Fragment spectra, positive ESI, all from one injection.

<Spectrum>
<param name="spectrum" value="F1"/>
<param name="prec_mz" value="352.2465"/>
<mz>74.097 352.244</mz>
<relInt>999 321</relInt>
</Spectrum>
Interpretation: Composition C20H34NO4+; not identified further. A better scan would help confirm this. Confidence 0.92. Retention time: 9.2 min.
Peak formulas, by exact mass: 74.097: C4H12N+ | 352.244: C20H34NO4+ precursor

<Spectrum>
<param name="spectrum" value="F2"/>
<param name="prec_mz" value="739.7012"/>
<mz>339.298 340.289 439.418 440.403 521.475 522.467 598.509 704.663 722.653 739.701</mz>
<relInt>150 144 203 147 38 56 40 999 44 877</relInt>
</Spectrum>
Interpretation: Best ion formula, uncertain: C46H92NO5+. Retention time: 9.8 min.

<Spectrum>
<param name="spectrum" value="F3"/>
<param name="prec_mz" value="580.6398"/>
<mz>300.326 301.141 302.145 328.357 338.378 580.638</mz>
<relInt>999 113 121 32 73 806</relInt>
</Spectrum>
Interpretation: Best ion formula, uncertain: C39H82NO+. Confidence 0.84. Retention time: 11.1 min.
Peak formulas, by exact mass: 300.326: C19H42NO+ | 338.378: C23H48N+ | 580.638: C39H82NO+ precursor

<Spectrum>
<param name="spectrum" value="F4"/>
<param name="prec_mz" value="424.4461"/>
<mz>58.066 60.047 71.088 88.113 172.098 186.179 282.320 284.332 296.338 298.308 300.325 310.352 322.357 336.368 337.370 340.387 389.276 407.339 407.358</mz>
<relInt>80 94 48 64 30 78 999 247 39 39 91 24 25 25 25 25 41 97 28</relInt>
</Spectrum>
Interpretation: By mass alone: 88.113 C5H14N+, 58.066 C3H8N+. Retention time: 9.0 min.

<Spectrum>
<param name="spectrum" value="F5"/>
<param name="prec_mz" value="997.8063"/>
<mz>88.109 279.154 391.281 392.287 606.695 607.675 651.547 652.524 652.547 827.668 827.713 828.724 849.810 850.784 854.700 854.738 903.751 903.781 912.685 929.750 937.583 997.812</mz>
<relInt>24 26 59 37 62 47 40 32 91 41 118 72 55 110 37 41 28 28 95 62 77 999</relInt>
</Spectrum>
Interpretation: Best ion formula, uncertain: C65H106NO6+. The selected precursor is its M+1 isotope peak. Retention time: 10.3 min.

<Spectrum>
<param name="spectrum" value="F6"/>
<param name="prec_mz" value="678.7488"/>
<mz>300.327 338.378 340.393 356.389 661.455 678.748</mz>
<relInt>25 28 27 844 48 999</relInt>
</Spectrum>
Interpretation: Ranked ion formulas (unconfirmed): C46H96NO+ (77% of fragment height). Retention time: 12.0 min.

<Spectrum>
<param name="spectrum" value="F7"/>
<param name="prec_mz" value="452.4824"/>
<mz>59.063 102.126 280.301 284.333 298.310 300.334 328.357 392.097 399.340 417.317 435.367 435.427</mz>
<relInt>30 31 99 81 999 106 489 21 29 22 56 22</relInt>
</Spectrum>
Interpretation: Composition C30H62NO+; not identified further. A better scan would help confirm this. Confidence 0.90. Retention time: 9.8 min.
Peak formulas, by exact mass: 298.310: C19H40NO+ (loss of C11H22) | 328.357: C21H46NO+ (loss of C9H16)

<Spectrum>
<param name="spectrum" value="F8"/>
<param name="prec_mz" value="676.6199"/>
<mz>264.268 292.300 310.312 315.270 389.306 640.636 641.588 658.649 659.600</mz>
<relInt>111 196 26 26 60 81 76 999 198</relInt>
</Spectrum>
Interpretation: Best ion formula, uncertain: C43H80NO4+. The selected precursor is its M+2 isotope peak. Retention time: 8.9 min.

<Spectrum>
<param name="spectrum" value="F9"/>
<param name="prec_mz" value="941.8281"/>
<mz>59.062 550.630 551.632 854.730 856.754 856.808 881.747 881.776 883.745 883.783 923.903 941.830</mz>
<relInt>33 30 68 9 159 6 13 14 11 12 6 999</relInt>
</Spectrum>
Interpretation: Best ion formula, uncertain: C59H109N2O6+. This ion alone may not settle the call. Confidence 0.86. Retention time: 10.5 min.
Peak formulas, by exact mass: 550.630: C38H80N+ | 856.754: C58H98NO3+ (loss of CH11NO3) | 883.745: C55H99N2O6+ (loss of C4H10) | 883.783: C56H103N2O5+ (loss of C3H6O) | 941.830: C59H109N2O6+ precursor

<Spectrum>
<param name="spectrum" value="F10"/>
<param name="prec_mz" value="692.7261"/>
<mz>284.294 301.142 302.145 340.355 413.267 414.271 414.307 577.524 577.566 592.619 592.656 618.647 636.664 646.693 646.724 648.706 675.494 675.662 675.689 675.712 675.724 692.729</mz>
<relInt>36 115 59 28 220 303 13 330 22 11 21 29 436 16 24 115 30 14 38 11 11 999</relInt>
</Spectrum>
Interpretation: Reads as inorganic or metal-containing ion. A better scan would help confirm this. Confidence 0.73. Retention time: 10.2 min.

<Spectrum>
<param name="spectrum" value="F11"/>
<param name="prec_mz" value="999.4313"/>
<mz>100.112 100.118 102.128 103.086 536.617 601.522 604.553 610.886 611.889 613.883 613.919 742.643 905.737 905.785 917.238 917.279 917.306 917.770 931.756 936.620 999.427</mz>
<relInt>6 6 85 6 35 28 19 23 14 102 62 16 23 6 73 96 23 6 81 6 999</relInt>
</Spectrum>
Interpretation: By mass alone: 103.086 C4H11N2O+, 102.128 C6H16N+, 100.112 C6H14N+. Retention time: 10.5 min.

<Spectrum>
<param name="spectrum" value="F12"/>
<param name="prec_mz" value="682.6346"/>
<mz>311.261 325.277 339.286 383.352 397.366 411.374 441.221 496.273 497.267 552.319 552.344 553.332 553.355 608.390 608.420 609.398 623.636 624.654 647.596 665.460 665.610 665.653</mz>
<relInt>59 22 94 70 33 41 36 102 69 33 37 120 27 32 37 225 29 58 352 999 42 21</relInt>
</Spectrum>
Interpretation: Composition C42H84NO5+; not identified further. Much of the strong signal is not assigned to this ion. Retention time: 9.1 min.

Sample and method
Species: Mus musculus
Sample: time: 16 weeks of age; material: dorsal root ganglia; strain: C57BL/6; treatment: control diet
Title: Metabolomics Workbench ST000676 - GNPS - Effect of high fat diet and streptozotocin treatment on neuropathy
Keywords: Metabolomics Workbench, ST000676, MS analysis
